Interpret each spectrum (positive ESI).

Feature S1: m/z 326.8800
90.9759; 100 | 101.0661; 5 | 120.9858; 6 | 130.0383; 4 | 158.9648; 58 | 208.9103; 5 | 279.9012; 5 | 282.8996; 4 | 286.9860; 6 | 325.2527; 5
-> Reads as inorganic or metal-containing ion. It comes off at 9.4 min.

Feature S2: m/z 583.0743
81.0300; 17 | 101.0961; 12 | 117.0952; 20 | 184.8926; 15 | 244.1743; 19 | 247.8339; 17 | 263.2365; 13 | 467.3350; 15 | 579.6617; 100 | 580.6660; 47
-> Reads as inorganic or metal-containing ion. A better scan would help confirm this. It comes off at 8.8 min.

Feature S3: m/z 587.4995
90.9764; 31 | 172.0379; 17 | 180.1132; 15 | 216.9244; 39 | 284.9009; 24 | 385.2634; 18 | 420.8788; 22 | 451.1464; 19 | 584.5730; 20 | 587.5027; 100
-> Ion formula probably C38H67O4+. A better scan would help confirm this. It comes off at 9.7 min.

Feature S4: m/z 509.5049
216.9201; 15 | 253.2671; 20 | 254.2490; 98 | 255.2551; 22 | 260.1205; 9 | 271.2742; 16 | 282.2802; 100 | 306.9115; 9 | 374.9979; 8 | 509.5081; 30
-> C32H65N2O2+; most likely C32H64N2O2 as [M+H]+. No structure assigned. Likely class: Fatty Acyls. A better scan would help confirm this. It comes off at 9.6 min.
Annotated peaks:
- m/z 509.5081 C32H65N2O2+ (precursor)
- m/z 282.2802 C18H36NO+
- m/z 271.2742 C16H35N2O+
- m/z 254.2490 C16H32NO+
Structure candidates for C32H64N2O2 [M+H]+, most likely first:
- N-[2-(tetradecanoylamino)ethyl]hexadecanamide, CCCCCCCCCCCCCCCC(=O)NCCNC(=O)CCCCCCCCCCCCC 0.45
- something else 0.55

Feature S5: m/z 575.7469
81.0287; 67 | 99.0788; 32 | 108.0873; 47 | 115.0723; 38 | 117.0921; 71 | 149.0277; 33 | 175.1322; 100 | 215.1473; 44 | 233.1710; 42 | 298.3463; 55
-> Low-mass fragments fit 117.0921 C6H13O2+. It comes off at 8.8 min.

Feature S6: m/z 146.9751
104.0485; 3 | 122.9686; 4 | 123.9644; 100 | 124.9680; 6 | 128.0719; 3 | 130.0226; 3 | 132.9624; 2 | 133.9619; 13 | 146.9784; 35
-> Reads as inorganic or metal-containing ion. It comes off at 9.5 min.

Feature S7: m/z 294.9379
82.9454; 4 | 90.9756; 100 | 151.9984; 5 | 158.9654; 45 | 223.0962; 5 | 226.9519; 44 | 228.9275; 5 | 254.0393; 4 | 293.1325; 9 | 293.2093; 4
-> Reads as inorganic or metal-containing ion. It comes off at 9.7 min.

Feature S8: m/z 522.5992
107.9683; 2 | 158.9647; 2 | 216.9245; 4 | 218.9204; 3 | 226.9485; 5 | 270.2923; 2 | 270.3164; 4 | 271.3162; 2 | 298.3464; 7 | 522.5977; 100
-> Ion formula probably C36H76N+. It comes off at 9.7 min.

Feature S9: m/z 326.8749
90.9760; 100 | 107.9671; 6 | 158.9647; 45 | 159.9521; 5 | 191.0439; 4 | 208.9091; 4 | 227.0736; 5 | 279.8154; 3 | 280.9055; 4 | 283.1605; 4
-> Probably not a sample metabolite as such: salt cluster ion, C2H6O6Cl2Na4K+. A better scan would help confirm this. It comes off at 9.6 min.

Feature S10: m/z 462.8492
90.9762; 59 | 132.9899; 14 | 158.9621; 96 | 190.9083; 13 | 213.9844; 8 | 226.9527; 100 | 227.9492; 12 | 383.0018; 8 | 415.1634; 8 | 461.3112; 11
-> Reads as inorganic or metal-containing ion. A better scan would help confirm this. It comes off at 9.8 min.

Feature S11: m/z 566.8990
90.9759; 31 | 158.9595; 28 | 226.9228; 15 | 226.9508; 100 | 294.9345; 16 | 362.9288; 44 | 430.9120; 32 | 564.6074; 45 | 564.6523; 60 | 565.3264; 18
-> Reads as inorganic or metal-containing ion. A better scan would help confirm this. It comes off at 9.8 min.

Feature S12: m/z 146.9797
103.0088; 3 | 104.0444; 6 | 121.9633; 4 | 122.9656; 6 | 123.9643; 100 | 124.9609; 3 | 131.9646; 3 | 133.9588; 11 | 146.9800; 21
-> Reads as inorganic or metal-containing ion. It comes off at 8.9 min.

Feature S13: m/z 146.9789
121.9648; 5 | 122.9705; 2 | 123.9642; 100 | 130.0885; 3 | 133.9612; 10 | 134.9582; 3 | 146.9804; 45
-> Reads as inorganic or metal-containing ion. It comes off at 9.4 min.

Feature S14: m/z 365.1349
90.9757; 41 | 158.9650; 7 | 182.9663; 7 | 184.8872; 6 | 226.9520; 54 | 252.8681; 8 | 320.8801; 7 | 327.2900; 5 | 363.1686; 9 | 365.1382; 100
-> Ion formula probably C20H22NaO5+. A better scan would help confirm this. It comes off at 9.5 min.

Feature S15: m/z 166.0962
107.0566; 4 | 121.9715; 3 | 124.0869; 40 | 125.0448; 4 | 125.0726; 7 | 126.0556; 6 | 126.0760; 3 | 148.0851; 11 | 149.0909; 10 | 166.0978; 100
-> The ion is C8H12N3O+. A better scan would help confirm this. It comes off at 9.4 min.

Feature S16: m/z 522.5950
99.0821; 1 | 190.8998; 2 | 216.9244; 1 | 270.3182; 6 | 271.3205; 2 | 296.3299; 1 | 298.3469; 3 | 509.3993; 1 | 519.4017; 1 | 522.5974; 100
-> Ion formula probably C36H76N+. It comes off at 9.2 min.

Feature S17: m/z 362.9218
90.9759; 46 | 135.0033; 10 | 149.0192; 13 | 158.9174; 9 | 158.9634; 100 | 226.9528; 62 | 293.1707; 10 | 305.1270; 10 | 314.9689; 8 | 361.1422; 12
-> Reads as inorganic or metal-containing ion. It comes off at 9.5 min.

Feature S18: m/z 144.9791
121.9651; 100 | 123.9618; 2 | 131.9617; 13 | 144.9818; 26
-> Reads as inorganic or metal-containing ion. It comes off at 9.4 min.

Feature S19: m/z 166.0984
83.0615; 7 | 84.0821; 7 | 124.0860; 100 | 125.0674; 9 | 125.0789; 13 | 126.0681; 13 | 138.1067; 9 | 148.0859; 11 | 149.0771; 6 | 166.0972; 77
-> C8H12N3O+; most likely C8H11N3O as [M+H]+. No structure assigned. It comes off at 9.5 min.
Annotated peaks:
- m/z 166.0972 C8H12N3O+ (precursor)
- m/z 148.0859 C8H10N3+ loss of H2O
- m/z 124.0860 C6H10N3+ loss of C2H2O
- m/z 84.0821 C5H10N+ loss of C3H2N2O
- m/z 83.0615 C4H7N2+ loss of C4H5NO
Structure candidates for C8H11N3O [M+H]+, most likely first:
- N-(2,5-dimethylpyrimidin-4-yl)acetamide, CC(=O)Nc1nc(C)ncc1C (in silico) 0.09
- CC(=O)Nc1cnc(C)nc1C (in silico) 0.04
- CC(=O)Nc1nc(C)cnc1C (in silico) 0.04
- something else 0.83

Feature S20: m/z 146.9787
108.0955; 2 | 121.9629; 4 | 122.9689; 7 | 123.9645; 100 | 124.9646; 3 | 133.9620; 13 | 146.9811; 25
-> Reads as inorganic or metal-containing ion. It comes off at 9.8 min.

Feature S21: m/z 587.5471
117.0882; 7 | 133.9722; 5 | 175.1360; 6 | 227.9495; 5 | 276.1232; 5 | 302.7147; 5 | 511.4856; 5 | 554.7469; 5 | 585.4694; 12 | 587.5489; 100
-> Ion formula probably C36H72N2NaO2+. This ion alone may not settle the call. It comes off at 8.8 min.

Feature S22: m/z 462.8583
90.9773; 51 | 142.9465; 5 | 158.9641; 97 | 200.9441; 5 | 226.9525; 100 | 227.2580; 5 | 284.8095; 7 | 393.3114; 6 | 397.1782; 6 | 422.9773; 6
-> Reads as inorganic or metal-containing ion. A better scan would help confirm this. It comes off at 9.8 min.

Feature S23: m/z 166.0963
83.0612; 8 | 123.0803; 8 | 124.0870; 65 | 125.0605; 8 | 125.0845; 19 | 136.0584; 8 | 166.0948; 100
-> Low-mass fragments fit 83.0612 C4H7N2+. It comes off at 9.0 min.

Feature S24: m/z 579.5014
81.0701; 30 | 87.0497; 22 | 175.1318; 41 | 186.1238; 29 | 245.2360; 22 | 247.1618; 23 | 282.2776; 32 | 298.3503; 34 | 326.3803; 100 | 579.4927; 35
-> Ion formula probably C36H67O5+. A better scan would help confirm this. It comes off at 8.8 min.

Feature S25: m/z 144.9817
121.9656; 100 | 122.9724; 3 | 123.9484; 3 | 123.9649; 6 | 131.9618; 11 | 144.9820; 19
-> Reads as inorganic or metal-containing ion. It comes off at 9.7 min.

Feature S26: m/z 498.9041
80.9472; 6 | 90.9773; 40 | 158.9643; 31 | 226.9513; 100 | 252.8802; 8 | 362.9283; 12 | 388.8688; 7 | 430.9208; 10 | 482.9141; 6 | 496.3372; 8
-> Reads as inorganic or metal-containing ion. A better scan would help confirm this. It comes off at 9.8 min.

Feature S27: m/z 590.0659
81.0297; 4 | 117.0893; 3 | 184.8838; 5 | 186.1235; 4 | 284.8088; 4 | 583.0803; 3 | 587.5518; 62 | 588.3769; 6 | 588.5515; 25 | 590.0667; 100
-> Reads as inorganic or metal-containing ion. It comes off at 8.8 min.

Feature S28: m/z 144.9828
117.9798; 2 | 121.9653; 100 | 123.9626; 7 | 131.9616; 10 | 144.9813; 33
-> Reads as inorganic or metal-containing ion. It comes off at 8.9 min.

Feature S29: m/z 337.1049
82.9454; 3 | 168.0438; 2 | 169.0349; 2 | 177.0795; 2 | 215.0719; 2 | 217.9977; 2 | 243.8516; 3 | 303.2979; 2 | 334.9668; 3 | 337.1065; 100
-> Ion formula probably C18H18NaO5+. A better scan would help confirm this. It comes off at 9.0 min.

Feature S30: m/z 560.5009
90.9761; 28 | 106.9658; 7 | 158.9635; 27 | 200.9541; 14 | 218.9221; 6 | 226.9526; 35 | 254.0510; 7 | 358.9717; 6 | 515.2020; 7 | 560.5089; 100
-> Ion formula probably C36H66NO3+. A better scan would help confirm this. It comes off at 9.7 min.

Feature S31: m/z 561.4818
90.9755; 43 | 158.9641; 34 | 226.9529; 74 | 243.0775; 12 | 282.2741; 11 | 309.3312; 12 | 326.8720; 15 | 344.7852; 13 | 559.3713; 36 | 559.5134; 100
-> The ion is C34H66NaO4+. This ion alone may not settle the call. Some main peaks are unassigned, so the spectrum may be mixed. It comes off at 9.3 min.

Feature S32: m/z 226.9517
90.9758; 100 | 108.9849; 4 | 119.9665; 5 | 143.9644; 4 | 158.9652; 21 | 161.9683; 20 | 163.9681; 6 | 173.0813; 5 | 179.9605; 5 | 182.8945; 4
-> Reads as inorganic or metal-containing ion. It comes off at 9.2 min.

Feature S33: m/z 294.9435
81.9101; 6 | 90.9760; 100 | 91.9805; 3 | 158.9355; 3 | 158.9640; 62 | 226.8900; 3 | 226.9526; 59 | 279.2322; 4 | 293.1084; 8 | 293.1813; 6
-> Reads as inorganic or metal-containing ion. It comes off at 9.8 min.

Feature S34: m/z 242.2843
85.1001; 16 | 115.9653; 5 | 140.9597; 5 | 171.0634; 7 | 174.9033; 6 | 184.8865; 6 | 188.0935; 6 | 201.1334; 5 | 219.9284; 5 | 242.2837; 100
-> The ion is C16H36N+. It comes off at 8.7 min.

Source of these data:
Source: Homo sapiens
Mass spectrometer: impact
Study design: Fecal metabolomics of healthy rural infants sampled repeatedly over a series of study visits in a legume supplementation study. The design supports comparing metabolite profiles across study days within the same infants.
This injection: clinical group: healthy; method: C18 reverse phase, ESI positive, Maxis Impact HD; time: day 12; material: feces; extract: ethanol-water (9:1)
Title: Malawi Legume Study
